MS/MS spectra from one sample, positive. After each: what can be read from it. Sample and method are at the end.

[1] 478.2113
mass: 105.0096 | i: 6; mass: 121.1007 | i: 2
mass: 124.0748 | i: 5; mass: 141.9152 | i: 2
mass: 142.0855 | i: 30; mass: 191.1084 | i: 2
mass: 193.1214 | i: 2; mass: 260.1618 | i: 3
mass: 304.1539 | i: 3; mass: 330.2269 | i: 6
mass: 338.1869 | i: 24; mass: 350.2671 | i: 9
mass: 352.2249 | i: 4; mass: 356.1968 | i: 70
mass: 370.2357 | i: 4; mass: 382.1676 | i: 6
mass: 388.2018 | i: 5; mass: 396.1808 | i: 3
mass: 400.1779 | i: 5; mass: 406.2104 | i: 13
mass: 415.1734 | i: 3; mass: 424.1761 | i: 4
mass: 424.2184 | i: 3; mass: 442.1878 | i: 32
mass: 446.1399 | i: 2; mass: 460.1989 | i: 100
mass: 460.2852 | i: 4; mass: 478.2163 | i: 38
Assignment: Precursor loses H2O to 460.1989, 2 H2O to 442.1878. Fragments with one fitting formula: 142.0855 C7H12NO2+, 124.0748 C7H10NO+. tR 5.3 min.

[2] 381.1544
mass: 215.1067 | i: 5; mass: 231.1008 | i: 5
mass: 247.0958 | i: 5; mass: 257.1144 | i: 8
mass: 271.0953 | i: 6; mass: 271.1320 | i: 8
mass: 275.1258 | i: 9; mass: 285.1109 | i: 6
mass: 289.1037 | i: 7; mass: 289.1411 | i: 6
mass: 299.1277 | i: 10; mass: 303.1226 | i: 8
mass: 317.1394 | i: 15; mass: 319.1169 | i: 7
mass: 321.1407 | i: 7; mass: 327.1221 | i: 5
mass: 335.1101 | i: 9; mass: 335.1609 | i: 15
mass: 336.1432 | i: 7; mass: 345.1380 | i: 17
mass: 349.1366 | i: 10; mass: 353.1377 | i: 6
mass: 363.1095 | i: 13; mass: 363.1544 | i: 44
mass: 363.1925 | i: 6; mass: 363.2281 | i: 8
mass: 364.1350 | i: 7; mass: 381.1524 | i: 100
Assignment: Ion formula C19H25O8+; adduct and structure open. A better scan would help confirm this. tR 3.6 min.

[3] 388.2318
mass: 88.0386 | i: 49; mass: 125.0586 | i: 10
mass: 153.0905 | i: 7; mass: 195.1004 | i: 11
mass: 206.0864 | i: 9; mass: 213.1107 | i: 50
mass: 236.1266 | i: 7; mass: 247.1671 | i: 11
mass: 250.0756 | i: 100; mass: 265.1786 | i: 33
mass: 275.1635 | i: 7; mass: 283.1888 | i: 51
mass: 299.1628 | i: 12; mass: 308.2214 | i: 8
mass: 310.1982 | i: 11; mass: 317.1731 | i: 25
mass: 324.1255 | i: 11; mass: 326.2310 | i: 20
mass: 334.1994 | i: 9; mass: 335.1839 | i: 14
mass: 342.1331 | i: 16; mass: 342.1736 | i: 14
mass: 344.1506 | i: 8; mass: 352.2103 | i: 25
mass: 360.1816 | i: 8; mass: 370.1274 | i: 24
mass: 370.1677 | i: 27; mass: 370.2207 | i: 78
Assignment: Precursor loses H2O to 370.2207, 2 H2O to 352.2103. Fragments with one fitting formula: 153.0905 C9H13O2+, 125.0586 C7H9O2+, 88.0386 C3H6NO2+. tR 4.1 min.

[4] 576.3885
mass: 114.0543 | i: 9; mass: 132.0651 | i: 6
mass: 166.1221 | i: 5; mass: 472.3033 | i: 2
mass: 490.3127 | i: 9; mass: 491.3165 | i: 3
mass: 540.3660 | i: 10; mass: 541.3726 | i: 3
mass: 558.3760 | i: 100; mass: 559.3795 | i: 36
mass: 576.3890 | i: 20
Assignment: Ion formula probably C33H54NO7+. tR 6.0 min.
Peaks:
- 576.3890 = C33H54NO7+ (precursor)
- 558.3760 = C33H52NO6+ loss of H2O
- 540.3660 = C33H50NO5+ loss of 2 H2O
- 490.3127 = C28H44NO6+ loss of C5H10O
- 166.1221 = C10H16NO+
- 132.0651 = C5H10NO3+
- 114.0543 = C5H8NO2+

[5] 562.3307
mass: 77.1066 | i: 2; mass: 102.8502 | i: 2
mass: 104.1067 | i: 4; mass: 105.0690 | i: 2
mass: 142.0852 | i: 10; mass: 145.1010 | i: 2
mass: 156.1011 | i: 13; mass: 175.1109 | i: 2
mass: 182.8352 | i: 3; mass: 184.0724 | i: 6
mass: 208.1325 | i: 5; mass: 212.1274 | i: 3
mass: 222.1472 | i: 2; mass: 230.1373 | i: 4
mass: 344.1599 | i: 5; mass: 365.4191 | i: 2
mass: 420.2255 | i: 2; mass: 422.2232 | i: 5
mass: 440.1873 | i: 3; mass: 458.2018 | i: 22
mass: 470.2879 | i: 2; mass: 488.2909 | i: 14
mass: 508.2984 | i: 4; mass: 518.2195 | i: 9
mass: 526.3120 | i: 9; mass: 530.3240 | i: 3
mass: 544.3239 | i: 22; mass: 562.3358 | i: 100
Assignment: Precursor loses 3 H2O to 508.2984. Fragments with one fitting formula: 156.1011 C8H14NO2+, 142.0852 C7H12NO2+, 105.0690 C8H9+, 104.1067 C5H14NO+. tR 6.7 min.

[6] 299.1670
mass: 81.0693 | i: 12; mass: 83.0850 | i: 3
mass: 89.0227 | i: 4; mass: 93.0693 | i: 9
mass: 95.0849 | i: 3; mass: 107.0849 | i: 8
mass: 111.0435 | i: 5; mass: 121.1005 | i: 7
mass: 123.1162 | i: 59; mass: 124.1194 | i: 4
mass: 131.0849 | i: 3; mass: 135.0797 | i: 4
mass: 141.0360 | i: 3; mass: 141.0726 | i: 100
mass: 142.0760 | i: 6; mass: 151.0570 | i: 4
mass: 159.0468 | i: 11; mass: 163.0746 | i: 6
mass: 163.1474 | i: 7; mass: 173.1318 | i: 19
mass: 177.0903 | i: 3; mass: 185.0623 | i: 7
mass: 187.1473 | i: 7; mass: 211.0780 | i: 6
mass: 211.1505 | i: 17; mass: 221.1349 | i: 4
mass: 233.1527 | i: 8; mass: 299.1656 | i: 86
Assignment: Ion formula probably C16H27O3S+. A better scan would help confirm this. tR 3.7 min.
Peaks:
- 299.1656 = C16H27O3S+ (precursor)
- 233.1527 = C15H21O2+ loss of CH6OS
- 211.1505 = C13H23S+ loss of C3H4O3
- 211.0780 = C11H15O2S+ loss of C5H12O
- 187.1473 = C14H19+ loss of C2H8O3S
- 185.0623 = C9H13O2S+ loss of C7H14O
- 173.1318 = C13H17+ loss of C3H10O3S
- 163.1474 = C12H19+ loss of C4H8O3S
- 163.0746 = C10H11O2+ loss of C6H16OS
- 159.0468 = C7H11O2S+ loss of C9H16O
- 141.0726 = C8H13S+ loss of C8H14O3
- 123.1162 = C9H15+ loss of C7H12O3S
- 121.1005 = C9H13+ loss of C7H14O3S
- 111.0435 = C6H7O2+ loss of C10H20OS
- 107.0849 = C8H11+ loss of C8H16O3S
- 93.0693 = C7H9+
- 81.0693 = C6H9+

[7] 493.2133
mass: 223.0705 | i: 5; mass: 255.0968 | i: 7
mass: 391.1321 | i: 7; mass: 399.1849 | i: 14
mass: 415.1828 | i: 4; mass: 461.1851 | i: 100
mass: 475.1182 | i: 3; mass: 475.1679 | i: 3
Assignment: Precursor loses CH4O to 461.1851. Candidate ion formulas, none certain: C19H33N4O11+ (79% of fragment height). tR 2.1 min.

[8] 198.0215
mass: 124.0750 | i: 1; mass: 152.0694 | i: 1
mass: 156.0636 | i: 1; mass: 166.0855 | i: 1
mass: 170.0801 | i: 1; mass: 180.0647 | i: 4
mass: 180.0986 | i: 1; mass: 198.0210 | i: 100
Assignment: Unassigned. tR 2.2 min.

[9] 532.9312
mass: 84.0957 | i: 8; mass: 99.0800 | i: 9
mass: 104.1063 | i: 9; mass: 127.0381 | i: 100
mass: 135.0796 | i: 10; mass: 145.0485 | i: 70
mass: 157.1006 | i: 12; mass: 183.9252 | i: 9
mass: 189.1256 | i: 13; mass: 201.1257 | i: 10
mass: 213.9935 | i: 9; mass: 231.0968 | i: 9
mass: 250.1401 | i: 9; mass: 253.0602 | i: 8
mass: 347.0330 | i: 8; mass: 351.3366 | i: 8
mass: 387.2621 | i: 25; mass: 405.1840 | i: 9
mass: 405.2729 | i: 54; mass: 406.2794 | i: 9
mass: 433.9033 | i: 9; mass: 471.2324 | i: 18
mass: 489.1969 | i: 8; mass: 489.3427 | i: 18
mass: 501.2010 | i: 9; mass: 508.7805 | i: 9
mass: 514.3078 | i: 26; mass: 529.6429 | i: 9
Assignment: Fragments with one fitting formula: 157.1006 C12H13+, 135.0796 C9H11O+, 127.0381 C6H7O3+, 104.1063 C5H14NO+, 99.0800 C6H11O+. tR 6.3 min.

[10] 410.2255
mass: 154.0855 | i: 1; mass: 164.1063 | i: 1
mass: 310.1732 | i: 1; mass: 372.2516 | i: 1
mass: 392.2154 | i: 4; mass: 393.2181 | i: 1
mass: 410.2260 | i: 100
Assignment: Fragments with one fitting formula: 164.1063 C10H14NO+, 154.0855 C8H12NO2+. tR 5.4 min.

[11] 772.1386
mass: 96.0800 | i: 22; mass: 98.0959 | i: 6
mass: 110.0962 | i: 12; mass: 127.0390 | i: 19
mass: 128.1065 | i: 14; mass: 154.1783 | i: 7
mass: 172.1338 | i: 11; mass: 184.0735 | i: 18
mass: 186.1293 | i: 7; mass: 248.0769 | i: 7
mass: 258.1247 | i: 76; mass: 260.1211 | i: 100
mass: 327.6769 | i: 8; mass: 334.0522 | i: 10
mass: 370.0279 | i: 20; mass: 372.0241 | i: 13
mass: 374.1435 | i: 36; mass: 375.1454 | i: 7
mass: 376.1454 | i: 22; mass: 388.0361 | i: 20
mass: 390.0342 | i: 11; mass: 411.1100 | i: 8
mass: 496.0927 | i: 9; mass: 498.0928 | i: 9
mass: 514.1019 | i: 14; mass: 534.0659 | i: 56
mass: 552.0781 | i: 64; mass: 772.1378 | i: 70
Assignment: Fragments with one fitting formula: 128.1065 C7H14NO+, 110.0962 C7H12N+, 98.0959 C6H12N+, 96.0800 C6H10N+. tR 6.1 min.

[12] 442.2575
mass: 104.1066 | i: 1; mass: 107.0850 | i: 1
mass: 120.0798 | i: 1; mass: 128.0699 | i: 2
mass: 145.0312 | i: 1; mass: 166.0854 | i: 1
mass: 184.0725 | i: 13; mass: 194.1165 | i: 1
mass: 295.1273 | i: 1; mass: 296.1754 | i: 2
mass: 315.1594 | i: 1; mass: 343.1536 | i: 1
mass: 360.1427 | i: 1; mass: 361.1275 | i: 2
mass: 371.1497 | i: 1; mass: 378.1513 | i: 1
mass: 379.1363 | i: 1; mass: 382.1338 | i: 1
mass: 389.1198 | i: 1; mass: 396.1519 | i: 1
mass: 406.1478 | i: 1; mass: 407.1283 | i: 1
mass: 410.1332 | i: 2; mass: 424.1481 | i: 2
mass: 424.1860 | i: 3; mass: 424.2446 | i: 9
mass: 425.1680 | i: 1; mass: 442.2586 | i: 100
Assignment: Precursor loses H2O to 424.2446. Candidate ion formulas, none certain: C26H36NO5+ (48% of fragment height). If C26H36NO5+: assigned ions: 424.2446 C26H34NO4+, 194.1165 C11H16NO2+, 166.0854 C9H12NO2+, 128.0699 C6H10NO2+, 120.0798 C8H10N+, 107.0850 C8H11+, 104.1066 C5H14NO+. tR 3.9 min.

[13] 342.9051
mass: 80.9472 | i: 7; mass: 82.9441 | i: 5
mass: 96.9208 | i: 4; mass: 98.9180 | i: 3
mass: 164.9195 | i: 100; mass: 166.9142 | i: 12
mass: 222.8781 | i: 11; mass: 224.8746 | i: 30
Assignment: Reads as inorganic or metal-containing ion. tR 0.6 min.

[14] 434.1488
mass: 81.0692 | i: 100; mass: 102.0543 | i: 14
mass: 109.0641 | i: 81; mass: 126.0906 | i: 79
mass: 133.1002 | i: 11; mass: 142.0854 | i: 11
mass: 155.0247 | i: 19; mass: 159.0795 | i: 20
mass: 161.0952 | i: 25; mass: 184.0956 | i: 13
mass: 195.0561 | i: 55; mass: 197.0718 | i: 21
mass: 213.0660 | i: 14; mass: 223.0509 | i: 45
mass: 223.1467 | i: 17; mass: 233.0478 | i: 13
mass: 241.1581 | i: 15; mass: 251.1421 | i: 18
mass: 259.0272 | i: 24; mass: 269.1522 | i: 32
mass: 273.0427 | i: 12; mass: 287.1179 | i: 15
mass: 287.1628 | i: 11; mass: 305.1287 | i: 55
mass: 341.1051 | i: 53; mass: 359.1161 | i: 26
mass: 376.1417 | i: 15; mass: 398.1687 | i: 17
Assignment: Precursor loses C2H5NO2 to 359.1161. Fragments with one fitting formula: 142.0854 C7H12NO2+, 133.1002 C10H13+, 126.0906 C7H12NO+, 109.0641 C7H9O+, 102.0543 C4H8NO2+, 81.0692 C6H9+. tR 6.5 min.

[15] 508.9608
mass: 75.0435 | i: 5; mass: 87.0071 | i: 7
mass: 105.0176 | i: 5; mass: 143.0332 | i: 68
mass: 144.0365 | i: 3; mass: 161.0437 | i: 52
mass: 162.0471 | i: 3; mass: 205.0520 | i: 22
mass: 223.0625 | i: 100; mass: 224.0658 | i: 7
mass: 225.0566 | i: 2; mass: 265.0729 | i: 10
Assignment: Fragments with one fitting formula: 161.0437 C6H9O5+, 143.0332 C6H7O4+, 87.0071 C3H3O3+. tR 5.8 min.

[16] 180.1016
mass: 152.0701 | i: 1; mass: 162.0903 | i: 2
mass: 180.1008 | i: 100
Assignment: C10H14NO2+; most likely C10H13NO2 as [M+H]+. No structure assigned. A better scan would help confirm this. tR 0.7 min.
Peaks:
- 180.1008 = C10H14NO2+ (precursor)
- 162.0903 = C10H12NO+ loss of H2O
- 152.0701 = C8H10NO2+ loss of C2H4
Chance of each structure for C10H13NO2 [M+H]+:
- fusaric acid, CCCCc1ccc(C(=O)O)nc1, p=0.09
- 3-(5-ethyl-2-pyridinyl)propanoic acid, CCc1ccc(CCC(=O)O)nc1, p=0.04
- not listed, p=0.87

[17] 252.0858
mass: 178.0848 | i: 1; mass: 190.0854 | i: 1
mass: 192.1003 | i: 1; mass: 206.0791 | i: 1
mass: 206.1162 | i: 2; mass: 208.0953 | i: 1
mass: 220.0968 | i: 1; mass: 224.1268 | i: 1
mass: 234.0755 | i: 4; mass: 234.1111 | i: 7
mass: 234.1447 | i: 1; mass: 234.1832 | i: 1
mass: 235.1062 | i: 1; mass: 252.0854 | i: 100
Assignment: Precursor loses CO2 to 208.0953, CH2O2 to 206.0791. tR 3.0 min.

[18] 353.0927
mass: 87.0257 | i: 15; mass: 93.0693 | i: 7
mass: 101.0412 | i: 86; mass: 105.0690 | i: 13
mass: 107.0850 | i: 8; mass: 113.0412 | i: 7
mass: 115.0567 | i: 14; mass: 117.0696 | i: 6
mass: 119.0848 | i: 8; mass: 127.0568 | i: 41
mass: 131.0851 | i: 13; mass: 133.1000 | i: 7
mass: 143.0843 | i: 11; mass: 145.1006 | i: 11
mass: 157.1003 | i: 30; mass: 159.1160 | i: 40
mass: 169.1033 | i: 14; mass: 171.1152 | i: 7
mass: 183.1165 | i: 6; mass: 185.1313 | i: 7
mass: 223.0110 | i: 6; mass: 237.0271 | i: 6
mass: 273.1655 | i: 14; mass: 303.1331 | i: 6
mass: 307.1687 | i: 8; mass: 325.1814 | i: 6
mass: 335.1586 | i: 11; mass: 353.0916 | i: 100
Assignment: Fragments with one fitting formula: 171.1152 C13H15+, 157.1003 C12H13+, 145.1006 C11H13+, 143.0843 C11H11+, 133.1000 C10H13+, 131.0851 C10H11+, 119.0848 C9H11+, 117.0696 C9H9+, 107.0850 C8H11+, 105.0690 C8H9+, 93.0693 C7H9+. tR 6.5 min.

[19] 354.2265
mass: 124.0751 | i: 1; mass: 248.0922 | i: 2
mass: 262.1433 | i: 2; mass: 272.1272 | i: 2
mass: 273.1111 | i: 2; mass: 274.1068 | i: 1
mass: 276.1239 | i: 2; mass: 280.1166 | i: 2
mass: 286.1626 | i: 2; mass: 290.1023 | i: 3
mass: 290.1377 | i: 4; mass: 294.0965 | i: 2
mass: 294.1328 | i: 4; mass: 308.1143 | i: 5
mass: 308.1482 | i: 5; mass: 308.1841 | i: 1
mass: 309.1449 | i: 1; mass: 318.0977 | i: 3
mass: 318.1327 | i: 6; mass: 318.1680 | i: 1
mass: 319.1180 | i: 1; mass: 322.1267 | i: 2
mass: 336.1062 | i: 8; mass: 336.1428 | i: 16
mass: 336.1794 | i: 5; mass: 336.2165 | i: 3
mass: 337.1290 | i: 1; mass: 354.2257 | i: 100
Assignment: Precursor loses C5H8 to 286.1626. Fragments with one fitting formula: 124.0751 C7H10NO+. tR 3.3 min.

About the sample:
Source given for the study: environmental samples
MS platform: LTQ Orbitrap Elite
Material: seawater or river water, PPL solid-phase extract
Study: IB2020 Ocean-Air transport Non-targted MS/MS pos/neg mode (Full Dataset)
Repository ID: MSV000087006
